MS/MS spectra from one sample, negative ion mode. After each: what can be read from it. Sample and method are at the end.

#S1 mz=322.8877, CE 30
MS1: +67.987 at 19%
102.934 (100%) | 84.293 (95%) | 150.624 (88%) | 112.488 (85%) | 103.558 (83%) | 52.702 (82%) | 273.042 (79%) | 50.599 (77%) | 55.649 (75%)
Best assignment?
Likely inorganic or metal-containing ion. A better scan would help confirm this. Confidence 0.78. RT = 3.8 min

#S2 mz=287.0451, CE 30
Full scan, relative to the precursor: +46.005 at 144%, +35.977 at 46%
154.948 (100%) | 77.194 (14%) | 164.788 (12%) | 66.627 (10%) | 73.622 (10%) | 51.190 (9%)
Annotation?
Likely inorganic or metal-containing ion. A better scan would help confirm this. Confidence 0.78. RT = 3.8 min

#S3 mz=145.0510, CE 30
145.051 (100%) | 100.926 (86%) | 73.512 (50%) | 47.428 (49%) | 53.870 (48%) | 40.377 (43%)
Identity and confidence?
Composition C6H9O4-; not identified further. A better scan would help confirm this. Much of the strong signal is not assigned to this ion. The spectrum may be mixed. RT = 3.8 min

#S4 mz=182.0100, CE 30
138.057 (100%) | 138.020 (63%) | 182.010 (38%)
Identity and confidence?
C7H4NO5-; most likely C7H5NO5 as [M-H]-. No structure assigned. The spectrum may be mixed. RT = 3.9 min

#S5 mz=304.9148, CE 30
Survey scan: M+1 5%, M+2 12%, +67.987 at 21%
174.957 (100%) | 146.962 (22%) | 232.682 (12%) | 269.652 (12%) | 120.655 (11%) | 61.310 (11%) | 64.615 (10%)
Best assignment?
Likely inorganic or metal-containing ion. A better scan would help confirm this. Confidence 0.78. RT = 3.9 min

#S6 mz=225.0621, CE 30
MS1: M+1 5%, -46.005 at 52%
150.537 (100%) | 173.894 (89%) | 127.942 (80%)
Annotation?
Composition C7H13O8-; not identified further. A better scan would help confirm this. Much of the strong signal is not assigned to this ion. RT = 3.9 min

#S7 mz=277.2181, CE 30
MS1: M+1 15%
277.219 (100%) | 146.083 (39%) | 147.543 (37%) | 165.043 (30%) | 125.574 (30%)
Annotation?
Ion formula probably C18H29O2-. A better scan would help confirm this. Much of the strong signal is not assigned to this ion. RT = 3.9 min

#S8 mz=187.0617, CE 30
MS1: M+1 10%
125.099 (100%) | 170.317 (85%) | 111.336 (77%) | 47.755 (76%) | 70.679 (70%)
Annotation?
Composition C8H11O5-; not identified further. A better scan would help confirm this. Much of the strong signal is not assigned to this ion. RT = 3.9 min

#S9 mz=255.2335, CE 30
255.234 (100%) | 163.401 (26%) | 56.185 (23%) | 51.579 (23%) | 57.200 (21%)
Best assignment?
Composition C16H31O2-; not identified further. A better scan would help confirm this. The spectrum may be mixed. RT = 3.9 min

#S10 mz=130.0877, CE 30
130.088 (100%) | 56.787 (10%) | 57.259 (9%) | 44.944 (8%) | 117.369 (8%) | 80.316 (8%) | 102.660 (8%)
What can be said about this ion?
Composition C6H12NO2-; not identified further. A better scan would help confirm this. RT = 3.9 min

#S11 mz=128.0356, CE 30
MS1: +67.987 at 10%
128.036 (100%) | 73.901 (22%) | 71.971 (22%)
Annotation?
Composition C5H6NO3-; not identified further. A better scan would help confirm this. RT = 3.9 min

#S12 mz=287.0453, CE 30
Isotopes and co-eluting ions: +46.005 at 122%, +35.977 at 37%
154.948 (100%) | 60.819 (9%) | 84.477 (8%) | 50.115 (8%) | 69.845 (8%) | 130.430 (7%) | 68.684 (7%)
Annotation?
Likely inorganic or metal-containing ion. A better scan would help confirm this. Confidence 0.78. RT = 3.9 min

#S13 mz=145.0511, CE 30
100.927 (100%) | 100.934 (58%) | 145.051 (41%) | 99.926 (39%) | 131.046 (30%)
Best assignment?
Ion formula probably C6H9O4-. Much of the strong signal is not assigned to this ion. The spectrum may be mixed. RT = 3.9 min

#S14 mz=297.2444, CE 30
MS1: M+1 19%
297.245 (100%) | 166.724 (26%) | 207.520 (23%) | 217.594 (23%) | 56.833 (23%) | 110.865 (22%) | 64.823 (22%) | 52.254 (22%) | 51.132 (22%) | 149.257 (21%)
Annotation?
Ion formula probably C18H33O3-. A better scan would help confirm this. Much of the strong signal is not assigned to this ion. RT = 3.9 min

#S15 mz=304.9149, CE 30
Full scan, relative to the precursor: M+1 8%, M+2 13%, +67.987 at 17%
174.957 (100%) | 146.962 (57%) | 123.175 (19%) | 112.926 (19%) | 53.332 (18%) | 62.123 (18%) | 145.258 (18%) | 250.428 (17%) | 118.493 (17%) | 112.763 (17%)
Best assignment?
Likely inorganic or metal-containing ion. A better scan would help confirm this. Confidence 0.78. RT = 3.9 min

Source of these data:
Acquired on: Thermo Orbitrap Exploris 120
Study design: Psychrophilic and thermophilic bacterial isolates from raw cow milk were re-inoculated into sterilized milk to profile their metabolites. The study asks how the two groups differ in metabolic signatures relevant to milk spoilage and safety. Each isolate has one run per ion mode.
Strain: isolate GR1
Method: negative ion mode
Material: sterilized milk culture
Group: thermophile
Treatment: thermophilic isolate inoculated, 55 C for 48 hours
Dataset: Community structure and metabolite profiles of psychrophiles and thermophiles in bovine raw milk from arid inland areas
